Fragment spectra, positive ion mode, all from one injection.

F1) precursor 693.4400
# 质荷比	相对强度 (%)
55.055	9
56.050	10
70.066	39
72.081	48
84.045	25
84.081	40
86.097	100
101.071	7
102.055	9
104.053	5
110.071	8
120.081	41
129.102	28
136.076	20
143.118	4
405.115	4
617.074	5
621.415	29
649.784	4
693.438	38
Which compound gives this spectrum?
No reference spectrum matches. No confident formula. Fragments with one fitting formula: 136.076 C8H10NO+, 129.102 C6H13N2O+, 120.081 C8H10N+, 110.071 C5H8N3+, 102.055 C4H8NO2+, 101.071 C4H9N2O+, 86.097 C5H12N+, 84.081 C5H10N+, 84.045 C4H6NO+, 72.081 C4H10N+, 70.066 C4H8N+, 56.050 C3H6N+, 55.055 C4H7+. Commonly read as 136.076 (tyrosine immonium), 120.081 (phenylalanine immonium), 86.097 (leucine or isoleucine immonium), though other structures fit. It comes off at 5.5 min.

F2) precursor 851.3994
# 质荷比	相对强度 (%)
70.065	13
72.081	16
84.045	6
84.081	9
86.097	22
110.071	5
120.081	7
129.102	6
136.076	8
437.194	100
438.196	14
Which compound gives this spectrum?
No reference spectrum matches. No confident formula. Fragments with one fitting formula: 136.076 C8H10NO+, 129.102 C6H13N2O+, 120.081 C8H10N+, 86.097 C5H12N+, 84.081 C5H10N+, 84.045 C4H6NO+, 72.081 C4H10N+, 70.065 C4H8N+. Commonly read as 86.097 (leucine or isoleucine immonium), though other structures fit. It comes off at 5.5 min.

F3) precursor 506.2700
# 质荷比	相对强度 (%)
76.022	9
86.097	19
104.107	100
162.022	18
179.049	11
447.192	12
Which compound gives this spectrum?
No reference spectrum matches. Formula candidates: C24H45NO6PS+ (76% of fragment height). Fragments with one fitting formula: 104.107 C5H14NO+, 86.097 C5H12N+. Commonly read as 104.107 (choline), 86.097 (leucine or isoleucine immonium), though other structures fit. It comes off at 5.6 min.

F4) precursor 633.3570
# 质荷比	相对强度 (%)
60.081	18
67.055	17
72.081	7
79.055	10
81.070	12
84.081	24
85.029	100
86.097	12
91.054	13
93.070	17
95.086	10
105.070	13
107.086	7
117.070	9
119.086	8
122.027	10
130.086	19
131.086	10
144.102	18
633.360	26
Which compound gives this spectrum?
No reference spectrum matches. Formula candidates: C34H53N2O7S+ (100% of fragment height). Fragments with one fitting formula: 144.102 C7H14NO2+, 131.086 C10H11+, 130.086 C6H12NO2+, 119.086 C9H11+, 117.070 C9H9+, 107.086 C8H11+, 105.070 C8H9+, 95.086 C7H11+, 93.070 C7H9+, 91.054 C7H7+, 86.097 C5H12N+, 85.029 C4H5O2+, 84.081 C5H10N+, 81.070 C6H9+, 79.055 C6H7+, 72.081 C4H10N+, 67.055 C5H7+, 60.081 C3H10N+. Commonly read as 85.029 (the acylcarnitine marker), 84.081 (lysine or pipecolate immonium), though other structures fit. It comes off at 5.6 min.

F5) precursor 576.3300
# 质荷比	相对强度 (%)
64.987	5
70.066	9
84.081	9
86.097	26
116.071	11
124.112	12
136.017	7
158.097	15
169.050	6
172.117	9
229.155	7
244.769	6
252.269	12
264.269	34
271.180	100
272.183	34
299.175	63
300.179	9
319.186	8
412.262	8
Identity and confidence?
The ion is C28H51NO9P+. A better scan would help confirm this. It comes off at 5.6 min.

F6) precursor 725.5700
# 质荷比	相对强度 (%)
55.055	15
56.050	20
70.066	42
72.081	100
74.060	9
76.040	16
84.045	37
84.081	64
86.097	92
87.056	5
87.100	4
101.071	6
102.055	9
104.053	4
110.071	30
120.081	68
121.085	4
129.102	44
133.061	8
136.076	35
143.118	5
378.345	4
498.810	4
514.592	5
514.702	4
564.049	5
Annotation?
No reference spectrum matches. Formula candidates: C41H77N2O8+ (90% of fragment height). Fragments with one fitting formula: 143.118 C7H15N2O+, 136.076 C8H10NO+, 129.102 C6H13N2O+, 120.081 C8H10N+, 110.071 C5H8N3+, 102.055 C4H8NO2+, 101.071 C4H9N2O+, 86.097 C5H12N+, 84.081 C5H10N+, 84.045 C4H6NO+, 76.040 C2H6NO2+, 74.060 C3H8NO+, 72.081 C4H10N+, 70.066 C4H8N+, 56.050 C3H6N+, 55.055 C4H7+. Commonly read as 136.076 (tyrosine immonium), 120.081 (phenylalanine immonium), 110.071 (histidine immonium), though other structures fit. It comes off at 5.6 min.

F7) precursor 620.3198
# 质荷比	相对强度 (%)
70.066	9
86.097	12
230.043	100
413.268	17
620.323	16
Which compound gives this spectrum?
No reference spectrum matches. Formula candidates: C29H51NO11P+ (79% of fragment height). The first would be C29H50NO11P as [M+H]+. Assuming C29H51NO11P+: fragments: 230.043 C5H13NO7P+, 86.097 C5H12N+, 70.066 C4H8N+. It comes off at 5.6 min.

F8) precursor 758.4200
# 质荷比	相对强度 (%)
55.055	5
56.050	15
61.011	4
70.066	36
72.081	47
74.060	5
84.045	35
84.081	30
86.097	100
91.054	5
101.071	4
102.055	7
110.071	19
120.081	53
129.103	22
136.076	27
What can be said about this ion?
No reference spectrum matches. No confident formula. Fragments with one fitting formula: 136.076 C8H10NO+, 129.103 C6H13N2O+, 120.081 C8H10N+, 110.071 C5H8N3+, 102.055 C4H8NO2+, 86.097 C5H12N+, 84.081 C5H10N+, 84.045 C4H6NO+, 72.081 C4H10N+, 70.066 C4H8N+, 56.050 C3H6N+, 55.055 C4H7+. Commonly read as 136.076 (tyrosine immonium), 120.081 (phenylalanine immonium), 110.071 (histidine immonium), though other structures fit. It comes off at 5.5 min.

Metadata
Sample origin: Mus musculus
Acquired on: Q Exactive
Study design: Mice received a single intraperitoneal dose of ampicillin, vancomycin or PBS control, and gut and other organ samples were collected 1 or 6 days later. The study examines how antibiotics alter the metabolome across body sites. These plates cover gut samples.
Material: colon
Method: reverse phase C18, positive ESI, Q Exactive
Extract: methanol-water (1:1)
Title: ABX 3D Mouse Plates 1-16
Keywords: 3DMouse
